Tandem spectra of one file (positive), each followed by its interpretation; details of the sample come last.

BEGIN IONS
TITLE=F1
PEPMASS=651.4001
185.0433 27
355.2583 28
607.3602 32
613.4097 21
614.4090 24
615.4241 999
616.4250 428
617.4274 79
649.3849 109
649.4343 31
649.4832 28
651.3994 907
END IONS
C35H61ClNaO7+; most likely C35H61ClO7 as [M+Na]+. No structure assigned. Confidence 0.87. Eluted at 7.3 min.
Candidates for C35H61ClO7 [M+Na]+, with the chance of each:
CCC(CCC(C)C1CCC2C3CC(Cl)C4(O)CC(OC5OC(CO)C(O)C(O)C5O)CCC4(C)C3CCC12C)C(C)C 46%
other 54%
Fragment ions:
651.3994: precursor
615.4241: C35H60NaO7+ (loss of HCl)

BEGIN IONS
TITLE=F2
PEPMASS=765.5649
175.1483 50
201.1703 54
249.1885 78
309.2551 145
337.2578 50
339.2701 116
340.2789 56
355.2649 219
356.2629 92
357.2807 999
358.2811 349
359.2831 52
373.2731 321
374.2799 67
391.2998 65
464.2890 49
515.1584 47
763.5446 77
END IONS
Tentative composition C48H77O7+. This scan alone may not settle the call. Eluted at 7.4 min.

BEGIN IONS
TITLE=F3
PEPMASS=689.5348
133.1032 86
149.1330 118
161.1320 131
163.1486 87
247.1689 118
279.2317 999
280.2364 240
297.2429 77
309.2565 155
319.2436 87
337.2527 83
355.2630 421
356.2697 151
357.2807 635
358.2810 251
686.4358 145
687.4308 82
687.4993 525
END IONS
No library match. Formula: undetermined. Small ions: 163.1486 C12H19+, 161.1320 C12H17+, 149.1330 C11H17+. Eluted at 7.4 min.

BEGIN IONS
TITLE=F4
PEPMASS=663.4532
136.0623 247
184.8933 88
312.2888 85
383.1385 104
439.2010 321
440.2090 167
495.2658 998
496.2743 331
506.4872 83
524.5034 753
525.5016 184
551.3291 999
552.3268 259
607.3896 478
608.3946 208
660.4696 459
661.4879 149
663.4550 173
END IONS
[M+H]+ of C42H63O4P; probably Tris(2,4-di-tert-butylphenyl)phosphate, CC(C)(C)c1ccc(OP(=O)(Oc2ccc(C(C)(C)C)cc2C(C)(C)C)Oc2ccc(C(C)(C)C)cc2C(C)(C)C)c(C(C)(C)C)c1 or a near isomer. Eluted at 7.6 min.

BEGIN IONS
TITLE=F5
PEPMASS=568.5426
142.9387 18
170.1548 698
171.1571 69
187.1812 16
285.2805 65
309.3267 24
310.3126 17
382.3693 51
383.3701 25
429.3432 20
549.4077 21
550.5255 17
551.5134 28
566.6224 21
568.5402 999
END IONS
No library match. Candidate ion formulas, none certain: C34H70N3O3+, score 0.60. Top candidate: [M+H]+ of C34H69N3O3. Under C34H70N3O3+: main product ions: 551.5134 C34H67N2O3+, 382.3693 C24H48NO2+, 170.1548 C10H20NO+. Eluted at 7.6 min.

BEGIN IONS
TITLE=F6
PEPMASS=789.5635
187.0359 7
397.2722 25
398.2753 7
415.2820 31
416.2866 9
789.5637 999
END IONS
[M+Na]+ of C48H78O7; probably CC(CCC(=O)O)C1CCC2C3C(O)CC4CC(OC(=O)CCC(C)C5CCC6C7CCC8CC(O)CCC8(C)C7CC(O)C56C)CCC4(C)C3CCC12C or a near isomer. Likely class: Steroids and steroid derivatives. Confidence 0.83. Eluted at 7.6 min.
Candidates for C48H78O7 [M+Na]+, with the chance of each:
CC(CCC(=O)O)C1CCC2C3C(O)CC4CC(OC(=O)CCC(C)C5CCC6C7CCC8CC(O)CCC8(C)C7CC(O)C56C)CCC4(C)C3CCC12C 18%
CC(CCC(=O)OC1CCC2(C)C(CCC3C2CC(O)C2(C)C(C(C)CCC(=O)O)CCC32)C1)C1CCC2C3CCC4CC(O)CCC4(C)C3CC(O)C12C 10%
CC(CCC(=O)OC1CCC2(C)C(C1)CC(O)C1C2CCC2(C)C(C(C)CCC(=O)O)CCC12)C1CCC2C3C(O)CC4CC(O)CCC4(C)C3CCC12C 7%
CC(CCC(=O)OC1CC2CC(O)CCC2(C)C2CCC3(C)C(C(C)CCC(=O)O)CCC3C12)C1CCC2C3C(O)CC4CC(O)CCC4(C)C3CCC12C 4%
CC(CCC(=O)OC1CCC2(C)C(CCC3C2CC(O)C2(C)C(C(C)CCC(=O)O)CCC32)C1)C1CCC2C3C(O)CC4CC(O)CCC4(C)C3CCC12C 3%
other 58%
Fragment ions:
789.5637: precursor
415.2820: C24H40NaO4+
187.0359: C9H8NaO3+

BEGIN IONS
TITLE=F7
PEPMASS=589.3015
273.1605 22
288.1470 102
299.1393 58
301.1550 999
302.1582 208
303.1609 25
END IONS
[M+H]+ of C33H40N4O6; a weak lead is CCC1=C(C)C(=O)NC1=Cc1[nH]c(Cc2[nH]c(CC3=NC(=O)C(C)=C3CC)c(CCC(=O)O)c2C)c(C)c1CCC(=O)O or something close to it. Likely class: Tetrapyrroles and derivatives. Confidence 0.51. Eluted at 7.7 min.
Candidates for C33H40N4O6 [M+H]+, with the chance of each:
CCC1=C(C)C(=Cc2[nH]c(Cc3[nH]c(C=C4NC(=O)C(CC)=C4C)c(C)c3CCC(=O)O)c(CCC(=O)O)c2C)NC1=O 25%
CCC1=C(C)C(=Cc2[nH]c(Cc3[nH]c(C=C4NC(=O)C(C)=C4CC)c(C)c3CCC(=O)O)c(CCC(=O)O)c2C)NC1=O 20%
CCC1=C(C)C(=O)N=C1Cc1[nH]c(Cc2[nH]c(CC3=NC(=O)C(C)=C3CC)c(C)c2CCC(=O)O)c(CCC(=O)O)c1C 6%
CCC1=C(C)C(=O)NC1=Cc1[nH]c(Cc2[nH]c(CC3=NC(=O)C(C)=C3CC)c(CCC(=O)O)c2C)c(C)c1CCC(=O)O 4%
other 45%
Fragment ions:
301.1550: C17H21N2O3+
299.1393: C17H19N2O3+
288.1470: C16H20N2O3+•

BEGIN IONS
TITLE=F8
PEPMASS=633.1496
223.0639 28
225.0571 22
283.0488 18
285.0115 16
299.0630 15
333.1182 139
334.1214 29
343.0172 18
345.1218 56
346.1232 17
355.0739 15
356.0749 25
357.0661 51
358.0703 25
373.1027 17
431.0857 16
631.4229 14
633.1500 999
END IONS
Reads as siloxane background ion. This scan alone may not settle the call. Confidence 0.93. Eluted at 7.7 min.

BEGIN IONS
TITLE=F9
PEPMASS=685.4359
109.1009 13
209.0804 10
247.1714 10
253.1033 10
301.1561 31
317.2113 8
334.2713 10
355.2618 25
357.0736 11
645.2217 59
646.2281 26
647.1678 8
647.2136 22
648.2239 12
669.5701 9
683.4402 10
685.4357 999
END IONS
Ion formula C42H63NaO4P+; adduct and structure open. This ion alone may not settle the call. Eluted at 7.7 min.

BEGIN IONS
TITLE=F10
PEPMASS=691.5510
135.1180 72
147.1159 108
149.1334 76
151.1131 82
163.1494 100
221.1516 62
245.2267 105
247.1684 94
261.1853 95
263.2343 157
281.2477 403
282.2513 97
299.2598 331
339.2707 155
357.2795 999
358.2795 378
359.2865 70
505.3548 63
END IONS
Tentative composition C42H75O7+. This scan alone may not settle the call. Confidence 0.78. Eluted at 7.7 min.
Fragment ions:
505.3548: C30H49O6+
357.2795: C24H37O2+
281.2477: C18H33O2+
261.1853: C17H25O2+
247.1684: C16H23O2+
245.2267: C18H29+
149.1334: C11H17+
147.1159: C11H15+

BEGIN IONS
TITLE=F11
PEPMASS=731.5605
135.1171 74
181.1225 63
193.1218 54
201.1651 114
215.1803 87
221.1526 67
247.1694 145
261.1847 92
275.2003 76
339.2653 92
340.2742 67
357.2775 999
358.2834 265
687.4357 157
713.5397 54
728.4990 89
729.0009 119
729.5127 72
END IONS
Tentative composition C48H75O5+. This scan alone may not settle the call. Confidence 0.72. Eluted at 7.7 min.
Candidates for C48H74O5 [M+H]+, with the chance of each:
CCC=CCC=CCC=CCC=CCC=CCC=CCCCCC(=O)OC1CCC2(C)C(CCC3C2CC(O)C2(C)C(C(C)CCC(=O)O)CCC32)C1 28%
CC1(C)C2CCC1(C)C1OC(C3C(OC4OC5C(C4C4CC6C7CCC(C)(C6O4)C7(C)C)C4CCC5(C)C4(C)C)OC4C3C3CCC4(C)C3(C)C)CC21 5%
other 67%
Fragment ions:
357.2775: C24H37O2+
275.2003: C18H27O2+
261.1847: C17H25O2+
247.1694: C16H23O2+
215.1803: C16H23+
193.1218: C12H17O2+
181.1225: C11H17O2+
135.1171: C10H15+

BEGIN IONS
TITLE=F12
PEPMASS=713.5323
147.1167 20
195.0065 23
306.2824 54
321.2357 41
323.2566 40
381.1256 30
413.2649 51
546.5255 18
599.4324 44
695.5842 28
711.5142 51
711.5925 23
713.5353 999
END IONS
Tentative composition C42H74NaO7+. This ion alone may not settle the call. Eluted at 7.8 min.

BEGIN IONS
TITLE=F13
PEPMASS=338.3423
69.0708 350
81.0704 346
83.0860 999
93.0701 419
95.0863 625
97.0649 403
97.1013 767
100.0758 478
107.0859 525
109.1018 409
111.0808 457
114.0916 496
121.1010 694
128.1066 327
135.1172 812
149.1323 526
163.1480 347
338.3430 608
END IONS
C22H44NO+; most likely C22H43NO as [M+H]+. No structure assigned. Likely class: Fatty Acyls. Confidence 0.97. Eluted at 7.9 min.
Fragment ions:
338.3430: precursor
163.1480: C12H19+
149.1323: C11H17+
135.1172: C10H15+
128.1066: C7H14NO+
121.1010: C9H13+
114.0916: C6H12NO+
111.0808: C7H11O+
109.1018: C8H13+
107.0859: C8H11+
100.0758: C5H10NO+
97.1013: C7H13+
97.0649: C6H9O+
95.0863: C7H11+
93.0701: C7H9+
83.0860: C6H11+
81.0704: C6H9+
69.0708: C5H9+

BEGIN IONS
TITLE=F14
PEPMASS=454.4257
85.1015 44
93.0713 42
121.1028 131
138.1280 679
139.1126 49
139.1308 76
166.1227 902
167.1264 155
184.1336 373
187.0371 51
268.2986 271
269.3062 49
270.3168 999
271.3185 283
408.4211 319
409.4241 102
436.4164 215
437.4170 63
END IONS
[M+H]+ of C28H55NO3; a weak lead is 10-(octadecylamino)-10-oxodecanoic acid, CCCCCCCCCCCCCCCCCCNC(=O)CCCCCCCCC(=O)O or something close to it. Likely class: Fatty Acyls. Confidence 0.69. Eluted at 7.9 min.
Candidates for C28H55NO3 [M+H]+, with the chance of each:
10-(octadecylamino)-10-oxodecanoic acid, CCCCCCCCCCCCCCCCCCNC(=O)CCCCCCCCC(=O)O 69%
other 31%
Fragment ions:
436.4164: C28H54NO2+ (loss of H2O)
408.4211: C27H54NO+ (loss of CH2O2)
270.3168: C18H40N+
184.1336: C10H18NO2+
166.1227: C10H16NO+
139.1126: C9H15O+
138.1280: C9H16N+
85.1015: C6H13+

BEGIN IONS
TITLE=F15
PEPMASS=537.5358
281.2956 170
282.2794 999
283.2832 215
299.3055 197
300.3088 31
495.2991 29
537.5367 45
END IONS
[M+H]+ of C34H68N2O2; a weak lead is N-[2-(hexadecanoylamino)ethyl]hexadecanamide, CCCCCCCCCCCCCCCC(=O)NCCNC(=O)CCCCCCCCCCCCCCC or something close to it. Likely class: Fatty Acyls. Confidence 0.68. Eluted at 7.9 min.
Candidates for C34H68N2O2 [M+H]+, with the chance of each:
N-[2-(hexadecanoylamino)ethyl]hexadecanamide, CCCCCCCCCCCCCCCC(=O)NCCNC(=O)CCCCCCCCCCCCCCC 68%
other 32%
Fragment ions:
537.5367: precursor
299.3055: C18H39N2O+
282.2794: C18H36NO+
281.2956: C18H37N2+
